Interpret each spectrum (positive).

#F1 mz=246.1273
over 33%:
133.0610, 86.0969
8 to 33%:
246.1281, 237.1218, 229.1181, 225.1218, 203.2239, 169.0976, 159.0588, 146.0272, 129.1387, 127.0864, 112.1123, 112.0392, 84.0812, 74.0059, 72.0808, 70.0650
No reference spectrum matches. No formula scored well. Fragments with one fitting formula: 169.0976 C8H13N2O2+, 129.1387 C7H17N2+, 127.0864 C6H11N2O+, 112.1123 C7H14N+, 112.0392 C5H6NO2+, 86.0969 C5H12N+, 84.0812 C5H10N+, 72.0808 C4H10N+, 70.0650 C4H8N+. The spectrum may be mixed. Elutes at 1.4 min. Energy setting: 30.

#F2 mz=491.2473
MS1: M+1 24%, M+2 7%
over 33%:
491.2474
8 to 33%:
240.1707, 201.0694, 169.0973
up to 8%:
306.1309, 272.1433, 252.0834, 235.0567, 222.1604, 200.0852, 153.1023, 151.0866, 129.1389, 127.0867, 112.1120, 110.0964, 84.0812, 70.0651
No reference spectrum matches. Formula candidates: C28H35N4O2S+ 0.13; C20H31N10O5+ 0.09; C22H36N4NaO7+ 0.08. Fragments with one fitting formula: 169.0973 C8H13N2O2+, 153.1023 C8H13N2O+, 151.0866 C8H11N2O+, 129.1389 C7H17N2+, 127.0867 C6H11N2O+, 112.1120 C7H14N+, 110.0964 C7H12N+, 84.0812 C5H10N+, 70.0651 C4H8N+. Elutes at 1.4 min. Energy setting: 30.

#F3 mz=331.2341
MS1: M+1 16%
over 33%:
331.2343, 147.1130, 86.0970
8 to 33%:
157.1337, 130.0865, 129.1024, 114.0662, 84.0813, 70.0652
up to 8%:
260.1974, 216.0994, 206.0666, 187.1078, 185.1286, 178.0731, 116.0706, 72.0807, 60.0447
Tentatively alanylisoleucyllysine, CCC(C)C(NC(=O)C(C)N)C(=O)NC(CCCCN)C(=O)O or a related isomer (C15H30N4O4, [M+H]+). Class: Polypeptides. Elutes at 1.4 min. Energy setting: 30.
Peak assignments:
- 331.2343 = precursor
- 260.1974 = C12H26N3O3+
- 187.1078 = C8H15N2O3+
- 185.1286 = C9H17N2O2+
- 178.0731 = C9H10N2O2+•
- 157.1337 = C8H17N2O+
- 147.1130 = C6H15N2O2+
- 130.0865 = C6H12NO2+
- 129.1024 = C6H13N2O+
- 114.0662 = C4H8N3O+
- 86.0970 = C5H12N+
- 84.0813 = C5H10N+
- 72.0807 = C4H10N+
- 70.0652 = C4H8N+
- 60.0447 = C2H6NO+
Ranked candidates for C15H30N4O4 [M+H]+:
- alanylisoleucyllysine, CCC(C)C(NC(=O)C(C)N)C(=O)NC(CCCCN)C(=O)O, p=8%
- alanylleucyllysine, CC(C)CC(NC(=O)C(C)N)C(=O)NC(CCCCN)C(=O)O, p=6%
- something else, p=86%

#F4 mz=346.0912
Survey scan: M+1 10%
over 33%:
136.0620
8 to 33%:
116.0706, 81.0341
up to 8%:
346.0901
Tentatively COP(=O)(O)OCC1OC(n2cnc3c(N)ncnc32)CC1O or a related isomer (C11H16N5O6P, [M+H]+). Class: Purine nucleotides. Elutes at 1.4 min. Energy setting: 30.
Peak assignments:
- 346.0901 = precursor
- 136.0620 = C5H6N5+
- 116.0706 = C5H10NO2+
- 81.0341 = C5H5O+
Ranked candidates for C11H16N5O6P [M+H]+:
- COP(=O)(O)OCC1OC(n2cnc3c(N)ncnc32)CC1O, p=13%
- COC1CC(n2cnc3c(N)ncnc32)OC1COP(=O)(O)O, p=13%
- something else, p=74%

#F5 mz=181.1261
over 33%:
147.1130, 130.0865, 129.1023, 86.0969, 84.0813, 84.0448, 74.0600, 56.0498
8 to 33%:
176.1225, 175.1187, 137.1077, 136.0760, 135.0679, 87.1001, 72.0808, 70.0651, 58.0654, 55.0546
Likely multiply charged ion. This ion alone may not settle the call. Elutes at 1.4 min. Energy setting: 30.

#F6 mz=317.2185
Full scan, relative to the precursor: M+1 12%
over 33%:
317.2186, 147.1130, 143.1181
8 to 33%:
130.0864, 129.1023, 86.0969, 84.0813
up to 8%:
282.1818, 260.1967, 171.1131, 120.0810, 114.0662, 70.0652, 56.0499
Tentatively isoleucylglycyllysine, CCC(C)C(N)C(=O)NCC(=O)NC(CCCCN)C(=O)O or a related isomer (C14H28N4O4, [M+H]+). Class: Polypeptides. Elutes at 1.5 min. Energy setting: 30.
Peak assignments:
- 317.2186 = precursor
- 282.1818 = C14H24N3O3+
- 260.1967 = C12H26N3O3+
- 171.1131 = C8H15N2O2+
- 147.1130 = C6H15N2O2+
- 143.1181 = C7H15N2O+
- 130.0864 = C6H12NO2+
- 129.1023 = C6H13N2O+
- 120.0810 = C8H10N+
- 114.0662 = C4H8N3O+
- 86.0969 = C5H12N+
- 84.0813 = C5H10N+
- 70.0652 = C4H8N+
- 56.0499 = C3H6N+
Ranked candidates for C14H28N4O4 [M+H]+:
- leucylglycyllysine, CC(C)CC(N)C(=O)NCC(=O)NC(CCCCN)C(=O)O, p=9%
- isoleucylglycyllysine, CCC(C)C(N)C(=O)NCC(=O)NC(CCCCN)C(=O)O, p=7%
- glycylisoleucyllysine, CCC(C)C(NC(=O)CN)C(=O)NC(CCCCN)C(=O)O, p=4%
- something else, p=80%

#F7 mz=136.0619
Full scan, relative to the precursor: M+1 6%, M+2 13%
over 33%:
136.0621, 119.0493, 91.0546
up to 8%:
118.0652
The ion is C5H6N5+. Elutes at 1.5 min. Energy setting: 30.

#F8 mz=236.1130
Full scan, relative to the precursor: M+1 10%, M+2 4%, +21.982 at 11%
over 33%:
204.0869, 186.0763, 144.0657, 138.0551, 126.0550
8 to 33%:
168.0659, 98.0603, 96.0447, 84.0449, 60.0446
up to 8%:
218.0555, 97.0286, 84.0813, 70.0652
Likely Methyl 2-acetamido-2-deoxy-glucopyranoside, COC1OC(CO)C(O)C(O)C1NC(C)=O or a close isomer (C9H17NO6, [M+H]+). Class: Organooxygen compounds. Elutes at 1.5 min. Energy setting: 30.
Peak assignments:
- 204.0869 = C8H14NO5+
- 186.0763 = C8H12NO4+
- 168.0659 = C8H10NO3+
- 144.0657 = C6H10NO3+
- 138.0551 = C7H8NO2+
- 126.0550 = C6H8NO2+
- 98.0603 = C5H8NO+
- 97.0286 = C5H5O2+
- 96.0447 = C5H6NO+
- 84.0813 = C5H10N+
- 84.0449 = C4H6NO+
- 70.0652 = C4H8N+
- 60.0446 = C2H6NO+
Ranked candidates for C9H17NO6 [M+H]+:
- Methyl 2-acetamido-2-deoxy-glucopyranoside, COC1OC(CO)C(O)C(O)C1NC(C)=O, p=30%
- COC1OC(CO)C(O)C(NC(C)=O)C1O, p=4%
- COC1OC(C(O)CO)C(O)C1NC(C)=O, p=3%
- something else, p=63%

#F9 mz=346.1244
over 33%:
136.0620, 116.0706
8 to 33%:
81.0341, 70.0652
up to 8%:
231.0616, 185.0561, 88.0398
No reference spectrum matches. No formula scored well. Fragments with one fitting formula: 136.0620 C5H6N5+, 116.0706 C5H10NO2+, 88.0398 C3H6NO2+, 81.0341 C5H5O+, 70.0652 C4H8N+. The spectrum may be mixed. Elutes at 1.5 min. Energy setting: 30.

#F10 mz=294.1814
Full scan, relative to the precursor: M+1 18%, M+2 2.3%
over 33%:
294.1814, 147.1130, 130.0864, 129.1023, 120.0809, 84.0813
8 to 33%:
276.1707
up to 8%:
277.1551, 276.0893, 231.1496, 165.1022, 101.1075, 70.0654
Likely phenylalanyllysine, NCCCCC(NC(=O)C(N)Cc1ccccc1)C(=O)O or a close isomer (C15H23N3O3, [M+H]+). Class: Carboxylic acids and derivatives. Elutes at 1.5 min. Energy setting: 30.
Peak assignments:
- 294.1814 = precursor
- 277.1551 = C15H21N2O3+
- 276.1707 = C15H22N3O2+
- 231.1496 = C14H19N2O+
- 165.1022 = C9H13N2O+
- 147.1130 = C6H15N2O2+
- 130.0864 = C6H12NO2+
- 129.1023 = C6H13N2O+
- 120.0809 = C8H10N+
- 101.1075 = C5H13N2+
- 84.0813 = C5H10N+
- 70.0654 = C4H8N+
Ranked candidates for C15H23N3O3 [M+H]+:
- phenylalanyllysine, NCCCCC(NC(=O)C(N)Cc1ccccc1)C(=O)O, p=73%
- something else, p=27%

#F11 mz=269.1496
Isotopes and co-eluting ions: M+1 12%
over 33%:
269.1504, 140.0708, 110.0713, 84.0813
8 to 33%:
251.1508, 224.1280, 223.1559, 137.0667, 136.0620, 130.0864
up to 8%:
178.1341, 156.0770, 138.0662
Ion formula probably C13H21N2O4+. A better scan would help confirm this. Elutes at 1.5 min. Energy setting: 30.

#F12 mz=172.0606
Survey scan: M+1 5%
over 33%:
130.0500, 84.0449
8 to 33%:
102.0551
Tentatively N-acetyl-dl-glutamic acid, CC(=O)NC(CCC(=O)O)C(=O)O (C7H11NO5, [M+H-H2O]+). Class: Carboxylic acids and derivatives. Elutes at 1.5 min. Energy setting: 30.
Peak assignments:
- 130.0500 = C5H8NO3+
- 102.0551 = C4H8NO2+
- 84.0449 = C4H6NO+
Ranked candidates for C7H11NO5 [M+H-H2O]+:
- N-acetyl-dl-glutamic acid, CC(=O)NC(CCC(=O)O)C(=O)O, p=65%
- something else, p=35%

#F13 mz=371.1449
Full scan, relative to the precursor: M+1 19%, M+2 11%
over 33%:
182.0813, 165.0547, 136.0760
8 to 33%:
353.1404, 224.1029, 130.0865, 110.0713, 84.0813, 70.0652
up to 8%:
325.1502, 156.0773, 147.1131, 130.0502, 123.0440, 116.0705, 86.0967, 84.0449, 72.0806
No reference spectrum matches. No formula scored well. Fragments with one fitting formula: 156.0773 C6H10N3O2+, 147.1131 C6H15N2O2+, 136.0760 C8H10NO+, 130.0865 C6H12NO2+, 130.0502 C5H8NO3+, 123.0440 C7H7O2+, 110.0713 C5H8N3+, 86.0967 C5H12N+, 84.0813 C5H10N+, 84.0449 C4H6NO+, 70.0652 C4H8N+. Elutes at 1.5 min. Energy setting: 30.

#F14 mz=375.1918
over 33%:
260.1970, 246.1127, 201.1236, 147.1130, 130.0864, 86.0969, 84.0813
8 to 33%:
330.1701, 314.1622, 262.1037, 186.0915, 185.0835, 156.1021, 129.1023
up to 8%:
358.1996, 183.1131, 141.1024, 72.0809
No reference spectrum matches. Formula candidates: C20H27N2O5+ 0.64. The first would be C20H26N2O5 as [M+H]+. Assuming C20H27N2O5+: peaks explained: 330.1701 C19H24NO4+, 246.1127 C14H16NO3+, 201.1236 C9H17N2O3+, 186.0915 C12H12NO+, 183.1131 C9H15N2O2+, 156.1021 C8H14NO2+, 147.1130 C6H15N2O2+, 141.1024 C7H13N2O+, 130.0864 C6H12NO2+, 129.1023 C6H13N2O+, 86.0969 C5H12N+, 84.0813 C5H10N+, 72.0809 C4H10N+. The spectrum may be mixed. Elutes at 1.5 min. Energy setting: 30.

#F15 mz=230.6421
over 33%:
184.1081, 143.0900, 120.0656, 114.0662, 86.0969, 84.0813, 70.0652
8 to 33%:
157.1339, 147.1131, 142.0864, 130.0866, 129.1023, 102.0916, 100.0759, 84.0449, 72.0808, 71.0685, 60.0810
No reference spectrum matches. No formula scored well. The spectrum may be mixed. Elutes at 1.5 min. Energy setting: 30.

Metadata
MS platform: Thermo Q Exactive Orbitrap
Run type: pooled QC
Sample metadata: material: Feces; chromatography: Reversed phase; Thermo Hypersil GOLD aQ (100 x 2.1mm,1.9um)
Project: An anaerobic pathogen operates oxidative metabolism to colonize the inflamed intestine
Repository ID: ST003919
